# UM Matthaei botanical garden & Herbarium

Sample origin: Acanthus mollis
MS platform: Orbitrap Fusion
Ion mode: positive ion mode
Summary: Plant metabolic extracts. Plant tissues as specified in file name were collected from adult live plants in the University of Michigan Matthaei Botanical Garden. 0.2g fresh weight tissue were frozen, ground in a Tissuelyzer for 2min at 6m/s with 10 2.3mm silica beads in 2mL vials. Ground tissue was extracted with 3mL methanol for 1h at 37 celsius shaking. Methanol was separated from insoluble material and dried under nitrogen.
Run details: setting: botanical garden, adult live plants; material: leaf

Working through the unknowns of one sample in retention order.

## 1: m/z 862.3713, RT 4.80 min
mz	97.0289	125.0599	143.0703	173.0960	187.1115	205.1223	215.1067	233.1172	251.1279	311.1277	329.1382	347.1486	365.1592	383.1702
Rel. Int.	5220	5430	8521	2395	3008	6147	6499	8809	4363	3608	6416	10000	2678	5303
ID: Fragments with one fitting formula: 143.0703 C7H11O3+, 125.0599 C7H9O2+, 97.0289 C5H5O2+.

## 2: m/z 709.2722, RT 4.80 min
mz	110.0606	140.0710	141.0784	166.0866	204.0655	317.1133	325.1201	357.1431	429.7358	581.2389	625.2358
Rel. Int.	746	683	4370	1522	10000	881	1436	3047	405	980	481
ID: Fragments with one fitting formula: 140.0710 C7H10NO2+, 110.0606 C6H8NO+.

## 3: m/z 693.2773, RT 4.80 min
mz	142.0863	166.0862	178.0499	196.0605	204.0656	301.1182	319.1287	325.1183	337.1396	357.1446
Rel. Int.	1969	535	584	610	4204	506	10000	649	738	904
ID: Ion formula probably C35H41N4O11+. Estimated probability 0.74.
Assigned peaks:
357.1446 C19H21N2O5+
337.1396 C16H21N2O6+
325.1183 C18H17N2O4+
319.1287 C16H19N2O5+
301.1182 C16H17N2O4+
204.0656 C11H10NO3+
196.0605 C9H10NO4+
178.0499 C9H8NO3+
166.0862 C9H12NO2+
142.0863 C7H12NO2+

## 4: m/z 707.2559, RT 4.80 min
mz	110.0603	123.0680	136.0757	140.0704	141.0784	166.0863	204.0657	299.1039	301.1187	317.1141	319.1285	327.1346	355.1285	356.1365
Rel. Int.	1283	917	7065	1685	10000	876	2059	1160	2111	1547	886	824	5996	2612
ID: Ion formula probably C32H44NaO16+. This scan alone may not settle the call. Some main peaks are unassigned, so the spectrum may be mixed.

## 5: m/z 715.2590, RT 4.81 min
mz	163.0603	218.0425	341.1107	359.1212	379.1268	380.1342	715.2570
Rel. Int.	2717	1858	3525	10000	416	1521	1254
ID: Ion formula probably C35H40N4NaO11+. This ion alone may not settle the call. Estimated probability 0.73.
Assigned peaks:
715.2570 C35H40N4NaO11+ (precursor)
380.1342 C18H22NO8+
218.0425 C9H9NNaO4+

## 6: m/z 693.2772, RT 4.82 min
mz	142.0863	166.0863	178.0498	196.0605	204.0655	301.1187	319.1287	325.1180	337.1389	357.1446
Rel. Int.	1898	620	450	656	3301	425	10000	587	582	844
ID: Ion formula probably C35H41N4O11+. Class: Tetrapyrroles and derivatives. Estimated probability 0.74.
Assigned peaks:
357.1446 C19H21N2O5+
337.1389 C16H21N2O6+
325.1180 C18H17N2O4+
319.1287 C16H19N2O5+
301.1187 C16H17N2O4+
204.0655 C11H10NO3+
196.0605 C9H10NO4+
178.0498 C9H8NO3+
166.0863 C9H12NO2+
142.0863 C7H12NO2+

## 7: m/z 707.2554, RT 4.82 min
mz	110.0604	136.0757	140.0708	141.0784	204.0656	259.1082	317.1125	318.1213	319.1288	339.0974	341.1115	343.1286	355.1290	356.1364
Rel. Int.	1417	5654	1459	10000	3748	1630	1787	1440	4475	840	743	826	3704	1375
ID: Ion formula probably C34H43O16+. This scan alone may not settle the call. Some main peaks are unassigned, so the spectrum may be mixed.

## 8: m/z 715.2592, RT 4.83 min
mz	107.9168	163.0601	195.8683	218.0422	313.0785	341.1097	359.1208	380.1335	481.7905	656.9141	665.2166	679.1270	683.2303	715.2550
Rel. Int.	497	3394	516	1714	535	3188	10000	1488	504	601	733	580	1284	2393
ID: Ion formula probably C35H40N4NaO11+. This ion alone may not settle the call. Estimated probability 0.73.
Assigned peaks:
715.2550 C35H40N4NaO11+ (precursor)
313.0785 C11H13N4O7+
218.0422 C9H9NNaO4+

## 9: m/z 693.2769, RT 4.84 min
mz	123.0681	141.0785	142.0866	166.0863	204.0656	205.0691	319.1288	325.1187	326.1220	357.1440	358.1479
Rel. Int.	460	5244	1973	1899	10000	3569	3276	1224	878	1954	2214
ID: Likely formula C35H40N4O11 ([M+H]+, ion C35H41N4O11+). This scan alone may not settle the call. Estimated probability 0.73.
Assigned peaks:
357.1440 C19H21N2O5+
325.1187 C18H17N2O4+
319.1288 C16H19N2O5+
204.0656 C11H10NO3+
166.0863 C9H12NO2+
142.0866 C7H12NO2+

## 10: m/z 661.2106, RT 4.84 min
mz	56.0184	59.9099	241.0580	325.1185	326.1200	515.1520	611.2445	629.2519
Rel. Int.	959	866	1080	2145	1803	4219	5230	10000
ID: Ion formula probably C32H37O15+. This scan alone may not settle the call.

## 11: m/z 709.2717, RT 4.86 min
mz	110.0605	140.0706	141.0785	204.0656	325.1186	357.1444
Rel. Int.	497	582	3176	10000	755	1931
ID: Ion formula probably C32H46NaO16+. This ion alone may not settle the call. Some main peaks are unassigned, so the spectrum may be mixed.

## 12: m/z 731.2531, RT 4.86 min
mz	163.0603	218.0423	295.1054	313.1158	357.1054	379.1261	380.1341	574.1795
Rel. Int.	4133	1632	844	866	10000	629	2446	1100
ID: Composition C36H43O16+; not identified further. This scan alone may not settle the call.

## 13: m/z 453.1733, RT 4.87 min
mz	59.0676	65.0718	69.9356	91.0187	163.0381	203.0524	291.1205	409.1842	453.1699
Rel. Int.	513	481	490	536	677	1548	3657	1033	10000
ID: Mass differences fit CO2 to 409.1842, C6H10O5 to 291.1205.

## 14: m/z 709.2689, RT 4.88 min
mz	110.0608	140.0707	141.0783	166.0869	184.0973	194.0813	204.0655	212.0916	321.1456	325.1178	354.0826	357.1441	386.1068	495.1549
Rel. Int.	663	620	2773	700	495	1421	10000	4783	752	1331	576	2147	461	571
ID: Ion formula probably C32H46NaO16+. This ion alone may not settle the call. Some main peaks are unassigned, so the spectrum may be mixed.

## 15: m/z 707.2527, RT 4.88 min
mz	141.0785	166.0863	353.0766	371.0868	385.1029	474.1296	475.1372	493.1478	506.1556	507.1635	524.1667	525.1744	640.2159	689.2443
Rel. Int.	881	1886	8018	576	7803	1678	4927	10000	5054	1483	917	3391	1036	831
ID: Ion formula probably C34H43O16+. This scan alone may not settle the call. Some main peaks are unassigned, so the spectrum may be mixed.

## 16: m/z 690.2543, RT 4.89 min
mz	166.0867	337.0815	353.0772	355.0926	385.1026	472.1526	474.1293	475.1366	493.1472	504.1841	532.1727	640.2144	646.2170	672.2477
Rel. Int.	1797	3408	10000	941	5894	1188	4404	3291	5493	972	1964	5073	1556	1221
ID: Fragments with one fitting formula: 166.0867 C9H12NO2+.

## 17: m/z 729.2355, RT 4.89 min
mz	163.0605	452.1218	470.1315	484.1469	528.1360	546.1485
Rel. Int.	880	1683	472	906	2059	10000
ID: Ion formula probably C34H42NaO16+. This ion alone may not settle the call.

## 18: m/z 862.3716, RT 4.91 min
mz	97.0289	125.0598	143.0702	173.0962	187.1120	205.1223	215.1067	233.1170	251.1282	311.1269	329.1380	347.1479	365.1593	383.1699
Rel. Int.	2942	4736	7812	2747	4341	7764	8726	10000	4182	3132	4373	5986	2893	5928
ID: Fragments with one fitting formula: 143.0702 C7H11O3+, 125.0598 C7H9O2+, 97.0289 C5H5O2+.

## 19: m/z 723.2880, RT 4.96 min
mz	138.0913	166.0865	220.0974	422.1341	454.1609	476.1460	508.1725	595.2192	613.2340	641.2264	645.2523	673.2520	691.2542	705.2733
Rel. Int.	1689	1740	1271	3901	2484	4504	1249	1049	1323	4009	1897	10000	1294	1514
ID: Ranked ion formulas (unconfirmed): C36H43N4O12+ (91% of fragment height). Fragments with one fitting formula: 138.0913 C8H12NO+.

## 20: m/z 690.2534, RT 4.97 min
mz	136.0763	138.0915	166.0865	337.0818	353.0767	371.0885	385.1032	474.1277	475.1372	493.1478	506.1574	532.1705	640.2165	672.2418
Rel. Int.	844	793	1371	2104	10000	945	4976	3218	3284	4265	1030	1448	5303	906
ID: Fragments with one fitting formula: 138.0915 C8H12NO+, 136.0763 C8H10NO+.

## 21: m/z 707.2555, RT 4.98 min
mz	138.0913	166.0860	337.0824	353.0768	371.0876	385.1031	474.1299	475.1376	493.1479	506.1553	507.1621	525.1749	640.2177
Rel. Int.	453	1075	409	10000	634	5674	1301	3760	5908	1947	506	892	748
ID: Ion formula probably C34H43O16+. This scan alone may not settle the call. Some main peaks are unassigned, so the spectrum may be mixed.

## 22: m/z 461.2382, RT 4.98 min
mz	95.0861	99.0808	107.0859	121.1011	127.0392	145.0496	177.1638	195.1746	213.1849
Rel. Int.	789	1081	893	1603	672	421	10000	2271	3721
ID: Likely formula C22H36O10 ([M+H]+, ion C22H37O10+). Estimated probability 0.75.
Assigned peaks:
213.1849 C13H25O2+
195.1746 C13H23O+
177.1638 C13H21+
145.0496 C6H9O4+
127.0392 C6H7O3+
121.1011 C9H13+
107.0859 C8H11+
99.0808 C6H11O+
95.0861 C7H11+

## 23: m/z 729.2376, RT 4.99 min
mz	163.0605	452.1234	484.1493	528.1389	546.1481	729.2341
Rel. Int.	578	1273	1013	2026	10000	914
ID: Ion formula probably C36H41O16+. This scan alone may not settle the call.

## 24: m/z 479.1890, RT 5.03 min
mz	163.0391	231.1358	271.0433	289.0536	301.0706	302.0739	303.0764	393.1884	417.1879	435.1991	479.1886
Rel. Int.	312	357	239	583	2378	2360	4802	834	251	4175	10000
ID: Likely formula C22H32O10 ([M+Na]+, ion C22H32NaO10+).

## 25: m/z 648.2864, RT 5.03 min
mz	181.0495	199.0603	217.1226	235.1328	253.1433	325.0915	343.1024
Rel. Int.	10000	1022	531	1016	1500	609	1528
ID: Likely formula C29H42O15 ([M+NH4]+, ion C29H46NO15+). This scan alone may not settle the call. Estimated probability 0.88.
Assigned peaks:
343.1024 C15H19O9+
325.0915 C15H17O8+
253.1433 C14H21O4+
235.1328 C14H19O3+
217.1226 C14H17O2+
199.0603 C9H11O5+
181.0495 C9H9O4+

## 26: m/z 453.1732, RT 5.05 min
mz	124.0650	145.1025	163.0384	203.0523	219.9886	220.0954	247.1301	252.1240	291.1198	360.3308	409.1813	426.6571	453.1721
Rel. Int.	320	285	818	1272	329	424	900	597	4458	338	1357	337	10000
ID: Composition C20H30NaO10+; not identified further. This scan alone may not settle the call.

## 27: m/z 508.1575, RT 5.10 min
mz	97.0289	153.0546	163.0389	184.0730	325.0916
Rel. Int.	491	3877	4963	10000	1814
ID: Ranked ion formulas (unconfirmed): C20H31NO12P+ (100% of fragment height); C25H27NNaO9+ (96% of fragment height); C23H30N3O6S2+ (100% of fragment height). Fragments with one fitting formula: 153.0546 C8H9O3+.

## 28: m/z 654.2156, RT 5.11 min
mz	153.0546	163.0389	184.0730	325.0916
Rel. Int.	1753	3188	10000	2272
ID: Ranked ion formulas (unconfirmed): C28H36N3O15+ (100% of fragment height). Fragments with one fitting formula: 153.0546 C8H9O3+.

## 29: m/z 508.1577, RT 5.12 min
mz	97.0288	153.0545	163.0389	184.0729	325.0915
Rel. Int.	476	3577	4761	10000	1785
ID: Ranked ion formulas (unconfirmed): C25H27NNaO9+ (93% of fragment height); C23H30N3O6S2+ (97% of fragment height). Fragments with one fitting formula: 153.0545 C8H9O3+.
